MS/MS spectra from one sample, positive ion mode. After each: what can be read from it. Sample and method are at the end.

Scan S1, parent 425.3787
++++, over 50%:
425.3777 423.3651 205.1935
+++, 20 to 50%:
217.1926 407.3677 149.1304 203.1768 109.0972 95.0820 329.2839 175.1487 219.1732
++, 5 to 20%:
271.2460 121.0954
Ion formula C30H49O+; adduct and structure open. Class: Prenol lipids. It comes off at 356 s.
Ranked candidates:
- Protopanaxadiol, CC(C)=CCCC(C)(O)C1CCC2(C)C1C(O)CC1C3(C)CCC(O)C(C)(C)C3CCC12C as [M+H-2H2O]+ (0.26)
- Betulin, C=C(C)C1CCC2(CO)CCC3(C)C(CCC4C5(C)CCC(O)C(C)(C)C5CCC43C)C12 as [M+H-H2O]+ (0.17)
- Faradiol, CC1=CCC2(C)C(O)CC3(C)C(CCC4C5(C)CCC(O)C(C)(C)C5CCC43C)C2C1C as [M+H-H2O]+ (0.04)
- C=C(CCC=C(C)C)C1CCC2(C)C1C(O)CC1C3(C)CCC(O)C(C)(C)C3CCC12C as [M+H-H2O]+ (0.03)
- other (0.50)
Peak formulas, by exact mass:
- 425.3777 C30H49O+ precursor
- 407.3677 C30H47+ (H2O lost)
- 329.2839 C23H37O+ (C7H12 lost)
- 219.1732 C15H23O+
- 217.1926 C16H25+
- 205.1935 C15H25+
- 203.1768 C15H23+
- 175.1487 C13H19+
- 149.1304 C11H17+

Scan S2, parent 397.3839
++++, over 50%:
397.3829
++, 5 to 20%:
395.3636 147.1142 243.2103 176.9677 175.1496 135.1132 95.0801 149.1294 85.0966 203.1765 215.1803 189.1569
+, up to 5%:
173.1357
Ion formula probably C29H49+. It comes off at 357 s.

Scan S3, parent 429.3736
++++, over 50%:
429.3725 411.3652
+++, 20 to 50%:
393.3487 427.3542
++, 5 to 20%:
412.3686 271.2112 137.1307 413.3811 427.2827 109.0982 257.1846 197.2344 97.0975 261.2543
Ion formula probably C29H49O2+. It comes off at 358 s.

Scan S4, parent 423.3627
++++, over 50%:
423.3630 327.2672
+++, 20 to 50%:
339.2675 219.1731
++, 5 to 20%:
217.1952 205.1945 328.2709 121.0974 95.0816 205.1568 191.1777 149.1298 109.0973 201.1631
Likely formula C30H46O ([M+H]+, ion C30H47O+). It comes off at 358 s.
Peak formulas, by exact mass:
- 423.3630 C30H47O+ precursor
- 339.2675 C24H35O+ (C6H12 lost)
- 327.2672 C23H35O+ (C7H12 lost)
- 219.1731 C15H23O+
- 217.1952 C16H25+
- 205.1945 C15H25+
- 205.1568 C14H21O+
- 201.1631 C15H21+
- 191.1777 C14H23+

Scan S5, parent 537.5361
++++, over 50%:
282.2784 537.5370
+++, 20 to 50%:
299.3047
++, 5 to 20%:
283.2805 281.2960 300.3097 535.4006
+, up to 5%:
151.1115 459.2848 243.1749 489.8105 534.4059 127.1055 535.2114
Tentatively N-[2-(hexadecanoylamino)ethyl]hexadecanamide, CCCCCCCCCCCCCCCC(=O)NCCNC(=O)CCCCCCCCCCCCCCC or a related isomer (C34H68N2O2, [M+H]+). Class: Fatty Acyls. A better scan would help confirm this. It comes off at 358 s.
Ranked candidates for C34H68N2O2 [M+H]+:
- N-[2-(hexadecanoylamino)ethyl]hexadecanamide, CCCCCCCCCCCCCCCC(=O)NCCNC(=O)CCCCCCCCCCCCCCC (0.63)
- other (0.37)
Peak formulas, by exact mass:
- 537.5370 C34H69N2O2+ precursor
- 299.3047 C18H39N2O+
- 282.2784 C18H36NO+
- 281.2960 C18H37N2+
- 151.1115 C10H15O+

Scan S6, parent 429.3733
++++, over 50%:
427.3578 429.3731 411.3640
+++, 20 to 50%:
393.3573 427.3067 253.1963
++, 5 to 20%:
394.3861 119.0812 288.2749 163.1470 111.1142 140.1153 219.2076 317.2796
Ion formula probably C29H49O2+. It comes off at 358 s.

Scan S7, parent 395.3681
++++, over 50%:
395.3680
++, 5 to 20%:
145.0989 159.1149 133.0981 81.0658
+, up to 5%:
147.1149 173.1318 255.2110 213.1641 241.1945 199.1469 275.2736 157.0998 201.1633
Ion formula probably C29H47+. Class: Steroids and steroid derivatives. It comes off at 360 s.
Ranked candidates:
- Ikshusterol, CCC(CCC(C)C1CCC2C3C(O)C=C4CC(O)CCC4(C)C3CCC12C)C(C)C as [M+H-2H2O]+ (0.19)
- Stigmast-4-ene-3,6-diol, CCC(CCC(C)C1CCC2C3CC(O)C4=CC(O)CCC4(C)C3CCC12C)C(C)C as [M+H-2H2O]+ (0.04)
- CCC(CCC(C)C1CCC2C3C=CC4=CC=CCC4(C)C3CCC12C)C(C)C as [M+H]+ (0.04)
- other (0.73)
Peak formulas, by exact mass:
- 395.3680 C29H47+ precursor
- 275.2736 C20H35+ (C9H12 lost)
- 255.2110 C19H27+ (C10H20 lost)
- 241.1945 C18H25+ (C11H22 lost)
- 213.1641 C16H21+ (C13H26 lost)
- 201.1633 C15H21+ (C14H26 lost)
- 199.1469 C15H19+ (C14H28 lost)
- 173.1318 C13H17+
- 159.1149 C12H15+
- 157.0998 C12H13+
- 147.1149 C11H15+
- 145.0989 C11H13+

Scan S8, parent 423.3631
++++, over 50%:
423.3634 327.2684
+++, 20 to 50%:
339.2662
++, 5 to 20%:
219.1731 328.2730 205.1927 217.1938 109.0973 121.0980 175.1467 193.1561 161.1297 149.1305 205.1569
Likely formula C30H46O ([M+H]+, ion C30H47O+). It comes off at 360 s.
Peak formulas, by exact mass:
- 423.3634 C30H47O+ precursor
- 339.2662 C24H35O+ (C6H12 lost)
- 327.2684 C23H35O+ (C7H12 lost)
- 219.1731 C15H23O+
- 217.1938 C16H25+
- 205.1927 C15H25+
- 205.1569 C14H21O+
- 193.1561 C13H21O+
- 175.1467 C13H19+
- 149.1305 C11H17+

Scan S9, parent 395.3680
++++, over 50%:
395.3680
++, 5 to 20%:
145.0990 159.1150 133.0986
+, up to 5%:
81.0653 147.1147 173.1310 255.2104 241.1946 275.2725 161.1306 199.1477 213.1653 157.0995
Ion formula probably C29H47+. It comes off at 361 s.
Ranked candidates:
- Ikshusterol, CCC(CCC(C)C1CCC2C3C(O)C=C4CC(O)CCC4(C)C3CCC12C)C(C)C as [M+H-2H2O]+ (0.19)
- Stigmast-4-ene-3,6-diol, CCC(CCC(C)C1CCC2C3CC(O)C4=CC(O)CCC4(C)C3CCC12C)C(C)C as [M+H-2H2O]+ (0.04)
- CCC(CCC(C)C1CCC2C3C=CC4=CC=CCC4(C)C3CCC12C)C(C)C as [M+H]+ (0.04)
- other (0.73)
Peak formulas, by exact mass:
- 395.3680 C29H47+ precursor
- 275.2725 C20H35+ (C9H12 lost)
- 255.2104 C19H27+ (C10H20 lost)
- 241.1946 C18H25+ (C11H22 lost)
- 199.1477 C15H19+ (C14H28 lost)
- 173.1310 C13H17+
- 161.1306 C12H17+
- 159.1150 C12H15+
- 157.0995 C12H13+
- 147.1147 C11H15+
- 145.0990 C11H13+

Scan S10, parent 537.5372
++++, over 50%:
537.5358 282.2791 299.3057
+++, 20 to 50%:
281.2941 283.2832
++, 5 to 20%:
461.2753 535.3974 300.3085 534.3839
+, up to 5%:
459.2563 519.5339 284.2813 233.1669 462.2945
Tentatively N-[2-(hexadecanoylamino)ethyl]hexadecanamide, CCCCCCCCCCCCCCCC(=O)NCCNC(=O)CCCCCCCCCCCCCCC or a related isomer (C34H68N2O2, [M+H]+). Class: Fatty Acyls. A better scan would help confirm this. It comes off at 361 s.
Ranked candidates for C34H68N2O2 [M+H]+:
- N-[2-(hexadecanoylamino)ethyl]hexadecanamide, CCCCCCCCCCCCCCCC(=O)NCCNC(=O)CCCCCCCCCCCCCCC (0.63)
- other (0.37)
Peak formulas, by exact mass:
- 537.5358 C34H69N2O2+ precursor
- 299.3057 C18H39N2O+
- 282.2791 C18H36NO+
- 281.2941 C18H37N2+

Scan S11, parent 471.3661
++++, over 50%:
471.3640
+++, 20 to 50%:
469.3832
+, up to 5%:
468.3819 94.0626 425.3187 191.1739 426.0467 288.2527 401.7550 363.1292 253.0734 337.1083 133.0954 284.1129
Ion formula probably C27H51O6+. A better scan would help confirm this. It comes off at 367 s.

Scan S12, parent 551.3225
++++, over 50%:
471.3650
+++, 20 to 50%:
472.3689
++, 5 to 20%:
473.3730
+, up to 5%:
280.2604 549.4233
Likely formula C25H52O9S ([M+Na]+, ion C25H52NaO9S+). It comes off at 367 s.
Ranked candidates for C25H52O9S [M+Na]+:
- CCCCCCCCCCCCCCCOCCOCCOCCOCCOCCOS(=O)(=O)O (0.39)
- CCCCCCCCCCCCCCCCOCC(O)COCCOCCOCCOS(=O)(=O)O (in silico) (0.03)
- other (0.58)
Peak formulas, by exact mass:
- 471.3650 C25H52NaO6+ (SO3 lost)

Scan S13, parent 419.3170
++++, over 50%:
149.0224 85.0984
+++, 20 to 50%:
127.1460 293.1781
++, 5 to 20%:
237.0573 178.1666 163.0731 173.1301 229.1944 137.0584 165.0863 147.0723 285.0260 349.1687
Ion formula probably C26H43O4+. Class: Benzene and substituted derivatives. It comes off at 368 s.
Peak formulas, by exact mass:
- 229.1944 C17H25+ (C9H18O4 lost)
- 173.1301 C13H17+
- 163.0731 C10H11O2+
- 149.0224 C8H5O3+
- 137.0584 C8H9O2+
- 127.1460 C9H19+

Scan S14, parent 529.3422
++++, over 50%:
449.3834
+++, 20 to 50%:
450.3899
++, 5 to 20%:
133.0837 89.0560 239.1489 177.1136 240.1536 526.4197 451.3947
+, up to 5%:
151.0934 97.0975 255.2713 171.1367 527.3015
Likely formula C25H52O9S ([M+H]+, ion C25H53O9S+). Another ion of the same compound would help confirm this. It comes off at 369 s.
Peak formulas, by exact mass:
- 449.3834 C25H53O6+ (SO3 lost)
- 239.1489 C10H23O6+
- 133.0837 C6H13O3+

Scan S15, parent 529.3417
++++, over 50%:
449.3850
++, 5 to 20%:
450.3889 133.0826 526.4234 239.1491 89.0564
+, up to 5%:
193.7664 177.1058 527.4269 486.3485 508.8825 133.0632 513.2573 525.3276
Likely formula C25H52O9S ([M+H]+, ion C25H53O9S+). Another ion of the same compound would help confirm this. It comes off at 371 s.
Peak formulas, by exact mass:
- 449.3850 C25H53O6+ (SO3 lost)
- 239.1491 C10H23O6+

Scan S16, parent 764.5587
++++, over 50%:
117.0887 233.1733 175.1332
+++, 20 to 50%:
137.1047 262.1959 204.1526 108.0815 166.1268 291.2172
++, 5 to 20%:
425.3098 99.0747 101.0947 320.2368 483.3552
Ion formula probably C42H79NNaO9+. Another ion of the same compound would help confirm this. It comes off at 371 s.

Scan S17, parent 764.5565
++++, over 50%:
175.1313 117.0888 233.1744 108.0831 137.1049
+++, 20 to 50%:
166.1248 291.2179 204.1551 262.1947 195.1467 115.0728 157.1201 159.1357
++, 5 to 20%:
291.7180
Tentatively the lipid HexCer 36:2;O3 (C42H79NO9, [M+Na]+). Another ion of the same compound would help confirm this. It comes off at 372 s.
Peak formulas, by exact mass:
- 233.1744 C12H25O4+
- 175.1313 C9H19O3+
- 159.1357 C9H19O2+
- 157.1201 C9H17O2+
- 117.0888 C6H13O2+

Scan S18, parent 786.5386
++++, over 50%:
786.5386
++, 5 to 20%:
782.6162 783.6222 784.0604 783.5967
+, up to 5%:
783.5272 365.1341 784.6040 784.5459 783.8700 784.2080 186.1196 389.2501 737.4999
Ion formula probably C46H77NO7P+. Another ion of the same compound would help confirm this. It comes off at 372 s.

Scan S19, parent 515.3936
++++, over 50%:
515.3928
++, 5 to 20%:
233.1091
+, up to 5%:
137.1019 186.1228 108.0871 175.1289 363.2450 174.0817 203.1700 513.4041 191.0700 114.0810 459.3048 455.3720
Neutral losses: C2H4O2 to 455.3720. It comes off at 374 s.

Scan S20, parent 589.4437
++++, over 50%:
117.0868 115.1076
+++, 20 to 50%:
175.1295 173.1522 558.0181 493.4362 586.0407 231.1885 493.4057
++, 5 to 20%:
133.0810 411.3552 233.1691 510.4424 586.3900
Not annotated. It comes off at 376 s.

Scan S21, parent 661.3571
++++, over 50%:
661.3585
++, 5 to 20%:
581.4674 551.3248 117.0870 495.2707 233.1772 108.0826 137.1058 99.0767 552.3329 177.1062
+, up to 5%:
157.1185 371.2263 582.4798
Ion formula probably C36H53O11+. This spectrum alone may not be enough to confirm it. It comes off at 377 s.

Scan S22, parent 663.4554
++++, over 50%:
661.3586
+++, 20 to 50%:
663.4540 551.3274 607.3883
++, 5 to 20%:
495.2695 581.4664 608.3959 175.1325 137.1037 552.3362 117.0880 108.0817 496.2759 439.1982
Ion formula probably C42H64O4P+. It comes off at 379 s.

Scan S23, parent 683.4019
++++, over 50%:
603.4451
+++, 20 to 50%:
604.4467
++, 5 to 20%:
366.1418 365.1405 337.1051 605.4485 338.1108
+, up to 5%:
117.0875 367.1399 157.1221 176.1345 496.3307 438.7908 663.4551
Likely formula C31H64O12S ([M+Na]+, ion C31H64NaO12S+). It comes off at 379 s.
Ranked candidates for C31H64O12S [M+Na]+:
- CCCCCCCCCCCCCCCOCCOCCOCCOCCOCCOCCOCCOCCOS(=O)(=O)O (in silico) (0.19)
- other (0.81)
Peak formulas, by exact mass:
- 603.4451 C31H64NaO9+ (SO3 lost)

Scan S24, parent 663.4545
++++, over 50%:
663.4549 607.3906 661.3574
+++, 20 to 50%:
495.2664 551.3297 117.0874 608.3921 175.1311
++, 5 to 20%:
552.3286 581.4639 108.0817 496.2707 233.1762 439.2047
Tentatively Tris(2,4-di-tert-butylphenyl)phosphate, CC(C)(C)c1ccc(OP(=O)(Oc2ccc(C(C)(C)C)cc2C(C)(C)C)Oc2ccc(C(C)(C)C)cc2C(C)(C)C)c(C(C)(C)C)c1 or a related isomer (C42H63O4P, [M+H]+). Class: Organic phosphoric acids and derivatives. It comes off at 380 s.
Ranked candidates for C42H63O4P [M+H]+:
- Tris(2,4-di-tert-butylphenyl)phosphate, CC(C)(C)c1ccc(OP(=O)(Oc2ccc(C(C)(C)C)cc2C(C)(C)C)Oc2ccc(C(C)(C)C)cc2C(C)(C)C)c(C(C)(C)C)c1 (0.45)
- tris(2,6-ditert-butylphenyl) phosphate, CC(C)(C)c1cccc(C(C)(C)C)c1OP(=O)(Oc1c(C(C)(C)C)cccc1C(C)(C)C)Oc1c(C(C)(C)C)cccc1C(C)(C)C (0.05)
- other (0.50)
Peak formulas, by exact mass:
- 663.4549 C42H64O4P+ precursor
- 607.3906 C38H56O4P+ (C4H8 lost)
- 581.4639 C42H61O+ (H3O3P lost)
- 551.3297 C34H48O4P+ (C8H16 lost)
- 495.2664 C30H40O4P+ (C12H24 lost)
- 439.2047 C26H32O4P+

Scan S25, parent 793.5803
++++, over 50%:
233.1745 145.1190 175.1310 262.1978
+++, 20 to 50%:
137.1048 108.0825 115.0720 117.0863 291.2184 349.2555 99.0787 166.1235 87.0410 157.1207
Ion formula probably C44H83NaO8P+. Another ion of the same compound would help confirm this. It comes off at 380 s.

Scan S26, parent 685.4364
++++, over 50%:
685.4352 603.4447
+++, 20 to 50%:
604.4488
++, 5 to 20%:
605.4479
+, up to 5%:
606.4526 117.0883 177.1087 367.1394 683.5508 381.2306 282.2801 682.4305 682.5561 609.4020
Tentatively Tris(2,4-di-tert-butylphenyl)phosphate, CC(C)(C)c1ccc(OP(=O)(Oc2ccc(C(C)(C)C)cc2C(C)(C)C)Oc2ccc(C(C)(C)C)cc2C(C)(C)C)c(C(C)(C)C)c1 or a related isomer (C42H63O4P, [M+Na]+). Another ion of the same compound would help confirm this. It comes off at 381 s.
Peak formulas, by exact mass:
- 685.4352 C42H63NaO4P+ precursor
- 603.4447 C42H60NaO+ (H3O3P lost)

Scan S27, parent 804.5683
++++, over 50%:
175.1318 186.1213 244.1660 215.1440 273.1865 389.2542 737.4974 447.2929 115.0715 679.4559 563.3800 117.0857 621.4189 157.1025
Ion formula probably C45H79N3O7P+. Another ion of the same compound would help confirm this. It comes off at 381 s.
Peak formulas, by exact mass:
- 737.4974 C44H70N2O5P+ (CH9NO2 lost)
- 621.4189 C36H62O6P+ (C9H17N3O lost)
- 447.2929 C22H44N2O5P+
- 273.1865 C18H25O2+
- 215.1440 C15H19O+
- 186.1213 C8H16N3O2+
- 175.1318 C9H19O3+

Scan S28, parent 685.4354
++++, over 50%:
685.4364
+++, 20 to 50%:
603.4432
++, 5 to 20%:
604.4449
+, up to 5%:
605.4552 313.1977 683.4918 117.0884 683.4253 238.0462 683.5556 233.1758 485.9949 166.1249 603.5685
Ion formula C42H63NaO4P+; adduct and structure open. Another ion of the same compound would help confirm this. It comes off at 382 s.

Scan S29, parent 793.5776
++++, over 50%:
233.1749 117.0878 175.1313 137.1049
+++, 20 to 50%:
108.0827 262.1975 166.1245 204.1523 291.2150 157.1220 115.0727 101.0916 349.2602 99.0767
Ion formula probably C46H82O8P+. Another ion of the same compound would help confirm this. It comes off at 382 s.

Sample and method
Organism: Homo sapiens
Acquired on: maXis
Study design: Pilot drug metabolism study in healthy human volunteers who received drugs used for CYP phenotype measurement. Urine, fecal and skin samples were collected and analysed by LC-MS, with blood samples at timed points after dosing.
Material: skin
Clinical group: healthy
Study: DrugMetabolism
